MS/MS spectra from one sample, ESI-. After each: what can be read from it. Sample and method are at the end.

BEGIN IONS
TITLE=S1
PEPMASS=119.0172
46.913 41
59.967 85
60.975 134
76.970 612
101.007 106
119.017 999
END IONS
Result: Tentative composition C4H7O2S-. Class: Sulfonyls. Confidence 0.51. Retention time: 1066 s. CE 77.
Fragment ions: 60.975 CHOS- (C3H6O lost) | 76.970 CHO2S- (C3H6 lost) | 101.007 C4H5OS- (H2O lost) | 119.017 C4H7O2S- precursor

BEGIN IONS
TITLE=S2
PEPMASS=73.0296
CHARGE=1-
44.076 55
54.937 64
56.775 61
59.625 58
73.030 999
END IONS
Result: The ion is C3H5O2-. This scan alone may not settle the call. Retention time: 1067 s. CE 77.

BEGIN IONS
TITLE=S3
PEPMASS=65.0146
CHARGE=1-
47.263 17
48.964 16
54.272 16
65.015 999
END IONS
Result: The ion is C3HN2-. This scan alone may not settle the call. Retention time: 1068 s. CE 77.

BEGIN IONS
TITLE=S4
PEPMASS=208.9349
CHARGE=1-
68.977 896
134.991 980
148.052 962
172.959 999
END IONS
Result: Tentative composition C2H6ClO5S2-. This ion alone may not settle the call. Some main peaks are unassigned, so the spectrum may be mixed. Retention time: 1069 s. CE 77.

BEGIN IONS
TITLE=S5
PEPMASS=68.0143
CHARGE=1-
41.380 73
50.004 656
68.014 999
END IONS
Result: Likely formula C3H3NO ([M-H]-, ion C3H2NO-). This scan alone may not settle the call. Confidence 0.84. Retention time: 1070 s. CE 77.
Fragment ions: 50.004 C3N- (H2O lost) | 68.014 C3H2NO- precursor

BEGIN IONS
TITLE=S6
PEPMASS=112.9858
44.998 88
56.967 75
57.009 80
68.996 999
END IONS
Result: Likely formula C2HF3O2 ([M-H]-, ion C2F3O2-). This scan alone may not settle the call. Confidence 0.90. Retention time: 1070 s. CE 77.
Possible structures for C2HF3O2 [M-H]- (probability): Trifluoroacetic acid, O=C(O)C(F)(F)F, p=0.27 | 2,2-difluoro-2-hydroxyacetyl fluoride, O=C(F)C(O)(F)F, p=0.04 | something else, p=0.69
Fragment ions: 68.996 CF3- (CO2 lost)

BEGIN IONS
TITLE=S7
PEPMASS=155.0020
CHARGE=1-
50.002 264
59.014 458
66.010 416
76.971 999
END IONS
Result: The ion is C3H7O5S-. This scan alone may not settle the call. Confidence 0.90. Retention time: 1070 s. CE 77.
Possible structures for C3H8O5S [M-H]- (probability): methyl 2,2-dihydroxyethanesulfonate, COS(=O)(=O)CC(O)O, p=0.11 | 2-hydroxypropan-2-yl hydrogen sulfate, CC(C)(O)OS(=O)(=O)O, p=0.03 | something else, p=0.86
Fragment ions: 59.014 C2H3O2- (CH4O3S lost) | 76.971 CHO2S- (C2H6O3 lost)

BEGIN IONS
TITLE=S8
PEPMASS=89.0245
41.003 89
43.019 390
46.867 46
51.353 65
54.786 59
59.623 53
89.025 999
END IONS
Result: The ion is C3H5O3-. Confidence 1.00. Retention time: 1070 s. CE 77.
Fragment ions: 41.003 C2HO- (CH4O2 lost) | 43.019 C2H3O- (CH2O2 lost) | 89.025 C3H5O3- precursor

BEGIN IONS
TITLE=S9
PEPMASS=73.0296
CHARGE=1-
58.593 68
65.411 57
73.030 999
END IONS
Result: Tentative composition C3H5O2-. This scan alone may not settle the call. Retention time: 1071 s. CE 77.

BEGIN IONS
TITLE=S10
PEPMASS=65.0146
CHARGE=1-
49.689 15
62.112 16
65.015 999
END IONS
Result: Tentative composition C3HN2-. This scan alone may not settle the call. Retention time: 1071 s. CE 77.

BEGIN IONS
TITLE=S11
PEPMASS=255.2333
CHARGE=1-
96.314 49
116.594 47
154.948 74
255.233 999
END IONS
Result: The ion is C16H31O2-. This scan alone may not settle the call. Retention time: 1071 s. CE 77.

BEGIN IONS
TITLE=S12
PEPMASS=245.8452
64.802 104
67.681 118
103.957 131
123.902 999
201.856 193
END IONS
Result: Reads as inorganic or metal-containing ion. Confidence 0.80. Retention time: 1071 s. CE 77.

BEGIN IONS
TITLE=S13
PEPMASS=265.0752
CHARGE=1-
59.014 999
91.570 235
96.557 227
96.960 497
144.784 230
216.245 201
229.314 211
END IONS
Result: Tentative composition C10H17O6S-. Confidence 0.79. Retention time: 1072 s. CE 77.
Fragment ions: 59.014 C2H3O2- | 96.960 HO4S-

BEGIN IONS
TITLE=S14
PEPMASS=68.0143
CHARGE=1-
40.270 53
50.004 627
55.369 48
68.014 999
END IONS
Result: Likely formula C3H3NO ([M-H]-, ion C3H2NO-). This scan alone may not settle the call. Confidence 0.83. Retention time: 1073 s. CE 77.
Fragment ions: 50.004 C3N- (H2O lost) | 68.014 C3H2NO- precursor

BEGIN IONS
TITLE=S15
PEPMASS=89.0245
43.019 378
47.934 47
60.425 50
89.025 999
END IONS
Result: The ion is C3H5O3-. Class: Hydroxy acids and derivatives. Confidence 1.00. Retention time: 1074 s. CE 77.
Fragment ions: 43.019 C2H3O- (CH2O2 lost) | 89.025 C3H5O3- precursor

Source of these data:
MS platform: Thermo Orbitrap Exploris 240
Run type: blank
This injection: material: Bacterial cells
Data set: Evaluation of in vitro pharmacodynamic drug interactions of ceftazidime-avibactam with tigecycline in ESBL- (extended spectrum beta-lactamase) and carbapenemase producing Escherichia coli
